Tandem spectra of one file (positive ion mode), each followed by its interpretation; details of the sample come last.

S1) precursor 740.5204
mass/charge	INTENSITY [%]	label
578.5334	4
599.4951	100
599.5071	73
600.5157	7
697.4798	11	C39H70O8P+ (loss of C2H5N)
Interpretation: Ion C41H75NO8P+, likely [M+H]+ of C41H74NO8P; structure open. Class: Glycerophospholipids. Estimated probability 0.82.

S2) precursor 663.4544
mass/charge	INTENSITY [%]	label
495.2667	48	C30H40O4P+
551.3307	100	C34H48O4P+
607.3906	65	C38H56O4P+ (loss of C4H8)
663.4530	7	C42H64O4P+ precursor
Interpretation: [M+H]+ of C42H63O4P, probably Tris(2,4-di-tert-butylphenyl)phosphate, CC(C)(C)c1ccc(OP(=O)(Oc2ccc(C(C)(C)C)cc2C(C)(C)C)Oc2ccc(C(C)(C)C)cc2C(C)(C)C)c(C(C)(C)C)c1. Class: Organic phosphoric acids and derivatives. Estimated probability 0.77.
Possible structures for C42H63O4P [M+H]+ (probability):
  Tris(2,4-di-tert-butylphenyl)phosphate, CC(C)(C)c1ccc(OP(=O)(Oc2ccc(C(C)(C)C)cc2C(C)(C)C)Oc2ccc(C(C)(C)C)cc2C(C)(C)C)c(C(C)(C)C)c1 (0.77)
  not listed (0.23)

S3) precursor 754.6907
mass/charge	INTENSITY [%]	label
481.4250	31	C30H57O4+
509.4563	100	C32H61O4+
Interpretation: Ion C46H92NO6+, likely [M+NH4]+ of C46H88O6; structure open. Class: Glycerolipids. Estimated probability 0.82.

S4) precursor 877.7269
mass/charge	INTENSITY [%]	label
239.2357	4	C16H31O+
261.2204	6	C18H29O+
264.2395	6
573.4859	5	C37H65O4+
575.5048	96	C37H67O4+
597.4848	17	C39H65O4+
622.4880	12
877.7266	100	C57H97O6+ precursor
Interpretation: Tentative composition C57H97O6+.

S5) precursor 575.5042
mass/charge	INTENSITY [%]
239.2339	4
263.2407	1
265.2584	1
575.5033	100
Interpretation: Tentative composition C37H67O4+.

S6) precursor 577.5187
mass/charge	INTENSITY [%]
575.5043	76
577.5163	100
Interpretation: Ion formula C37H69O4+; adduct and structure open.
